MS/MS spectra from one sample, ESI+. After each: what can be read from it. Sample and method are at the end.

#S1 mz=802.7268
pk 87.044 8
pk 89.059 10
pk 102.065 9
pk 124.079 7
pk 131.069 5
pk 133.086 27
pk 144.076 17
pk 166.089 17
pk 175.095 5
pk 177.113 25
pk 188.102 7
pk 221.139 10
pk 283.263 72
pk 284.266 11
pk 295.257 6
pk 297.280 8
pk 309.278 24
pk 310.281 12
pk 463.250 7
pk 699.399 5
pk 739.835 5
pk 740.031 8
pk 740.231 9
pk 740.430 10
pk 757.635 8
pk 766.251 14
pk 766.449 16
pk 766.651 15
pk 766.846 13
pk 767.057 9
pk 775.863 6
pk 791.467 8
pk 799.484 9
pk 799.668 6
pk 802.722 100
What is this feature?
Fragments with one fitting formula: 102.065 C3H8N3O+, 89.059 C4H9O2+, 87.044 C4H7O2+. tR 362 s.

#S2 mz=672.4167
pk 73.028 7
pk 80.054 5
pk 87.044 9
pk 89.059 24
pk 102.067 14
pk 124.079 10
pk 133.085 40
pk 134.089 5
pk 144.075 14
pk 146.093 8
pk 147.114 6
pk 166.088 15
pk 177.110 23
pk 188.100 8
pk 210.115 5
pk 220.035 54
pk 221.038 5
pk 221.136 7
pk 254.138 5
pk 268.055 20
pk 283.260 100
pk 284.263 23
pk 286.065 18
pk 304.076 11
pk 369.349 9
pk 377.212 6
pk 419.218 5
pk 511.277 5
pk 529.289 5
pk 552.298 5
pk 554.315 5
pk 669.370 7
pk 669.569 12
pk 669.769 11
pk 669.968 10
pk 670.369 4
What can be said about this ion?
Fragments with one fitting formula: 144.075 C5H10N3O2+, 89.059 C4H9O2+, 87.044 C4H7O2+, 73.028 C3H5O2+. tR 352 s.

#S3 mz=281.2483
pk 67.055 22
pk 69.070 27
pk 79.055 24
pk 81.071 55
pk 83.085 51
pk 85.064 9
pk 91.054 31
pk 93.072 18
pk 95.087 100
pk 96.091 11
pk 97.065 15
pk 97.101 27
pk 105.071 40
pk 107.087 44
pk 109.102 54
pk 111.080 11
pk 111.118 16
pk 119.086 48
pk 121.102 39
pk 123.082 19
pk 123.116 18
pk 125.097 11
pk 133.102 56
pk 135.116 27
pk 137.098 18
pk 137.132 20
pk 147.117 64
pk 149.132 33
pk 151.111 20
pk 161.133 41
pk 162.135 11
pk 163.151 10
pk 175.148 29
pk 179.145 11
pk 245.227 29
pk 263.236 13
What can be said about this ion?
A weak lead: FA 18:1;O, C18H34O3, [M+H-H2O]+. tR 394 s.
Peak formulas, by exact mass: 67.055 C5H7+; 69.070 C5H9+; 79.055 C6H7+; 81.071 C6H9+; 83.085 C6H11+; 85.064 C5H9O+; 91.054 C7H7+; 95.087 C7H11+; 97.065 C6H9O+; 97.101 C7H13+; 105.071 C8H9+; 107.087 C8H11+; 109.102 C8H13+; 111.080 C7H11O+; 119.086 C9H11+; 121.102 C9H13+; 123.116 C9H15+; 125.097 C8H13O+; 133.102 C10H13+; 135.116 C10H15+; 137.132 C10H17+; 147.117 C11H15+; 149.132 C11H17+; 151.111 C10H15O+; 245.227 C18H29+; 263.236 C18H31O+

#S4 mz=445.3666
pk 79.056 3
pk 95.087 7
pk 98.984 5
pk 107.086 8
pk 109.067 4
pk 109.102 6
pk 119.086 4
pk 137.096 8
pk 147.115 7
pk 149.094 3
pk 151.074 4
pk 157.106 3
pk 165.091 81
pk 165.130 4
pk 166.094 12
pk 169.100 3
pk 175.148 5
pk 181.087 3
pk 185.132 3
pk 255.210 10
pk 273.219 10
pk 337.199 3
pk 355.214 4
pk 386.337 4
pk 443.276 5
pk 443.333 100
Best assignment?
C29H49O3+; most likely C29H48O3 as [M+H]+. No structure assigned. tR 349 s.

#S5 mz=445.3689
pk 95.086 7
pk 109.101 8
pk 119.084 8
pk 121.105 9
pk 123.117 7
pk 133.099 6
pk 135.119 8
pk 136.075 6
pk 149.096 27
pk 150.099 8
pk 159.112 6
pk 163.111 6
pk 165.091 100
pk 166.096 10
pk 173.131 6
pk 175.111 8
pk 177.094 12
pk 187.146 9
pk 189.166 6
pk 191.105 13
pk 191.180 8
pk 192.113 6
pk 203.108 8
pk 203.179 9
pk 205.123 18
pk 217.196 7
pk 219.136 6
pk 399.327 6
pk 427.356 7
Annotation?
C29H49O3+; most likely C29H48O3 as [M+H]+. No structure assigned. tR 406 s.
Possible structures for C29H48O3 [M+H]+ (probability): Cc1c(C)c2c(c(C)c1O)CC(=O)C(C)(CCCC(C)CCCC(C)CCCC(C)C)O2: 11%; Cc1c(C)c2c(c(C)c1O)CCC(C)(CCCC(C)CCCC(C)CCCC(C)C=O)O2 (in silico): 10%; CC(C)=CCCC(C)CCCC(C)CCCC(C)(O)CCC1=C(C)C(=O)C(C)=C(C)C1=O: 5%; Cc1c(C)c2c(c(C=O)c1O)CCC(C)(CCCC(C)CCCC(C)CCCC(C)C)O2: 4%; other: 70%
Peak formulas, by exact mass: 95.086 C7H11+; 109.101 C8H13+; 119.084 C9H11+; 123.117 C9H15+; 149.096 C10H13O+; 163.111 C11H15O+; 165.091 C10H13O2+; 173.131 C13H17+; 175.111 C12H15O+; 191.180 C14H23+; 203.179 C15H23+; 205.123 C13H17O2+; 217.196 C16H25+; 219.136 C14H19O2+; 399.327 C27H43O2+; 427.356 C29H47O2+

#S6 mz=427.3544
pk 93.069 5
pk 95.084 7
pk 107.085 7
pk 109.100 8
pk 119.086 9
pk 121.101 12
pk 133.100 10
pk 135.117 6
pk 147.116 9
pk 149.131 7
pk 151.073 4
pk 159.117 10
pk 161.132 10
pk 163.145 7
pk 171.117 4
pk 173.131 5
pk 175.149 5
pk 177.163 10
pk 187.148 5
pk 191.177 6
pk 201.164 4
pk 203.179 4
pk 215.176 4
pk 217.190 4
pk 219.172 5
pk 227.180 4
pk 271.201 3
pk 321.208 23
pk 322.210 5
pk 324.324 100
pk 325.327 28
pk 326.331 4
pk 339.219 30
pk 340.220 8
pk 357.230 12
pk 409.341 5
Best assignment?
The ion is C29H47O2+. A better scan would help confirm this. Much of the strong signal is not assigned to this ion. tR 336 s.

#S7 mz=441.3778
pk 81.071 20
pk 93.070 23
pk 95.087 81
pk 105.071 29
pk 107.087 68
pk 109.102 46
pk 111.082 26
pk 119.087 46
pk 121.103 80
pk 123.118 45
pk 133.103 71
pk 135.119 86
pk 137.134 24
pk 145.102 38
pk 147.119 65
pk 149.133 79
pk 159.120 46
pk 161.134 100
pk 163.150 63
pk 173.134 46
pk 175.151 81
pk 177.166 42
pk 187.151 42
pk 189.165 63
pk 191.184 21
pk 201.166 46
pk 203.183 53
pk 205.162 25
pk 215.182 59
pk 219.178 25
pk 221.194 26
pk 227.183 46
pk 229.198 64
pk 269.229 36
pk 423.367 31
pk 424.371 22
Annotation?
Best ion formula, uncertain: C24H49N4O3+. A better scan would help confirm this. Much of the strong signal is not assigned to this ion. tR 341 s.

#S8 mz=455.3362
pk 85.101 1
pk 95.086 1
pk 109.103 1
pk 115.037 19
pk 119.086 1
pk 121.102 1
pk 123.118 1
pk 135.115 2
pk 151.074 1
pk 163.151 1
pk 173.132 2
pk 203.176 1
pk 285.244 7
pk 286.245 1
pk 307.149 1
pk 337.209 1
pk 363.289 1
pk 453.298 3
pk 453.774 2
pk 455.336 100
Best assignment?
The ion is C24H48NaO6+. A better scan would help confirm this. tR 339 s.
Peak formulas, by exact mass: 85.101 C6H13+; 95.086 C7H11+; 115.037 C3H8NaO3+; 119.086 C9H11+; 121.102 C9H13+; 123.118 C9H15+; 173.132 C13H17+; 285.244 C17H33O3+; 455.336 precursor

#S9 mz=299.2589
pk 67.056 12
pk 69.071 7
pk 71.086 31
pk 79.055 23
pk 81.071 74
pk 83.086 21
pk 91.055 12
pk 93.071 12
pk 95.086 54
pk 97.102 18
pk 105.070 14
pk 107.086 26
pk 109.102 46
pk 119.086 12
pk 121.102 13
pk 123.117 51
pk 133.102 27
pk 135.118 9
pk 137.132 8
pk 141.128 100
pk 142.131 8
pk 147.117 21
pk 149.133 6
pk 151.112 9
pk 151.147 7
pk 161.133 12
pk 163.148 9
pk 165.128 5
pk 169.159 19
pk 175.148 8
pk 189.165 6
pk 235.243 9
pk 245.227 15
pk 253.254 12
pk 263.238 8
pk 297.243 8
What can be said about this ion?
[M+H]+ of C18H34O3; best candidate, uncertain: 10-Oxooctadecanoic acid, CCCCCCCCC(=O)CCCCCCCCC(=O)O. tR 345 s.
Possible structures for C18H34O3 [M+H]+ (probability): 10-Oxooctadecanoic acid, CCCCCCCCC(=O)CCCCCCCCC(=O)O: 65%; other: 35%
Peak formulas, by exact mass: 69.071 C5H9+; 71.086 C5H11+; 79.055 C6H7+; 81.071 C6H9+; 83.086 C6H11+; 91.055 C7H7+; 93.071 C7H9+; 95.086 C7H11+; 97.102 C7H13+; 105.070 C8H9+; 107.086 C8H11+; 109.102 C8H13+; 119.086 C9H11+; 121.102 C9H13+; 123.117 C9H15+; 133.102 C10H13+; 135.118 C10H15+; 137.132 C10H17+; 141.128 C9H17O+; 147.117 C11H15+; 149.133 C11H17+; 151.112 C10H15O+; 151.147 C11H19+; 161.133 C12H17+; 163.148 C12H19+; 169.159 C11H21O+; 235.243 C17H31+; 245.227 C18H29+; 253.254 C17H33O+; 263.238 C18H31O+

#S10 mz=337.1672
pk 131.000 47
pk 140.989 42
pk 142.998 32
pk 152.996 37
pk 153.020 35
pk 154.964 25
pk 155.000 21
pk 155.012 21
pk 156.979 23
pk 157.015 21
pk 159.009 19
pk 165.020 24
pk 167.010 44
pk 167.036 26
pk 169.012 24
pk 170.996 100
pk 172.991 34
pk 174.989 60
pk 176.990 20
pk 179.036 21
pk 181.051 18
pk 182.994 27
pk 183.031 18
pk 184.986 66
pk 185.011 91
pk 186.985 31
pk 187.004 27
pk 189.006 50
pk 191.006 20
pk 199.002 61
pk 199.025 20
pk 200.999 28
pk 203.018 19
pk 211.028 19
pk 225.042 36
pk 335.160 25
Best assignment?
Likely metal adduct ion. tR 393 s.

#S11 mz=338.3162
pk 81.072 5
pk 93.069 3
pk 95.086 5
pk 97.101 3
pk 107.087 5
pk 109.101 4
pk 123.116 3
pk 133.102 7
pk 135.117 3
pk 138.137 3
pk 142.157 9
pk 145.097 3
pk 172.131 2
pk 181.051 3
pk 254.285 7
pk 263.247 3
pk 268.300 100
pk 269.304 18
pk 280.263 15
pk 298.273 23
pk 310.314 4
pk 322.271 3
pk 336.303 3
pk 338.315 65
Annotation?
Fragments with one fitting formula: 133.102 C10H13+. Formula candidates: C20H40N3O+ 0.26. tR 349 s.

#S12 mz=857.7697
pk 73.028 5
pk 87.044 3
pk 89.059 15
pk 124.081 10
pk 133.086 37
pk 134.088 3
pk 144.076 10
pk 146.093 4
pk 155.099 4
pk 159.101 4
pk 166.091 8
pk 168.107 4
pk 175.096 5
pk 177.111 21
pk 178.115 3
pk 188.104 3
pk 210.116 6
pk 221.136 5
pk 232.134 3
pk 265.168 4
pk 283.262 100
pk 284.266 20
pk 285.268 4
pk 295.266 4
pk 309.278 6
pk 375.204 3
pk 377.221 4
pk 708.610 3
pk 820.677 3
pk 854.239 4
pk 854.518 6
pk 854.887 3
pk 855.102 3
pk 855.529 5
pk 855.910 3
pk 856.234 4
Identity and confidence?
Fragments with one fitting formula: 144.076 C5H10N3O2+, 89.059 C4H9O2+. tR 358 s.

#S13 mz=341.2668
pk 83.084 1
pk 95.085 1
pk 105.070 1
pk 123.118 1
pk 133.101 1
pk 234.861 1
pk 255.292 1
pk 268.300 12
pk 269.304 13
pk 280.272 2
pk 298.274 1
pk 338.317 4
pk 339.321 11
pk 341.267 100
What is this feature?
Fragments with one fitting formula: 123.118 C9H15+, 105.070 C8H9+, 95.085 C7H11+. tR 347 s.

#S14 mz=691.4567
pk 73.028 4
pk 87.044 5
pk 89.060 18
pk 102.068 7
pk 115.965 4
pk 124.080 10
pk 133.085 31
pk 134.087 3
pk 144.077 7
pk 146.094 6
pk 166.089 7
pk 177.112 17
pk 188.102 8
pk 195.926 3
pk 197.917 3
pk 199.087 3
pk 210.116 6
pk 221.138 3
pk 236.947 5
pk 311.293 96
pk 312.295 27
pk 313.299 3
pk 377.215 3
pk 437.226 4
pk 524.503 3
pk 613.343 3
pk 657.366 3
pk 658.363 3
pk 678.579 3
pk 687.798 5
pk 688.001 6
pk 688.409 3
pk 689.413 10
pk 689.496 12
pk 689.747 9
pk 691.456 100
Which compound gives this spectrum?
Fragments with one fitting formula: 89.060 C4H9O2+, 87.044 C4H7O2+. tR 389 s.

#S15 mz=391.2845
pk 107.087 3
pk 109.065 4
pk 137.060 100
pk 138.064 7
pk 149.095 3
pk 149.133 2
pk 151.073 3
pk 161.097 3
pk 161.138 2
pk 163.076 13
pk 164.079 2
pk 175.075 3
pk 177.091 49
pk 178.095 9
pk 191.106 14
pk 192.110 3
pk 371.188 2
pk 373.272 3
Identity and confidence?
C24H39O4+; most likely C24H38O4 as [M+H]+. No structure assigned. tR 342 s.
Possible structures for C24H38O4 [M+H]+ (probability): Cc1cc(O)cc2c1OC(C)(CCCC(C)CCCC(C)CCC(=O)O)CC2 (in silico): 10%; other: 90%
Peak formulas, by exact mass: 109.065 C7H9O+; 137.060 C8H9O2+; 163.076 C10H11O2+; 177.091 C11H13O2+; 191.106 C12H15O2+

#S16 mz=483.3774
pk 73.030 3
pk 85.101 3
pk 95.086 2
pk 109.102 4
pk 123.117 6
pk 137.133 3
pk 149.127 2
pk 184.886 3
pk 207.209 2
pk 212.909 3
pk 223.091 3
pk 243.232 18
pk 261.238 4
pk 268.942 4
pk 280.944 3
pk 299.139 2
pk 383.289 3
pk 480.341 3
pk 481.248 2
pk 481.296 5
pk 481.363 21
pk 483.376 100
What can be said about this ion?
Fragments with one fitting formula: 149.127 C6H17N2O2+, 137.133 C10H17+, 123.117 C9H15+, 109.102 C8H13+, 95.086 C7H11+, 85.101 C6H13+, 73.030 C3H5O2+. Formula candidates: C27H51N2O5+ 0.13. tR 388 s.

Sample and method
Run details: a blank or control run
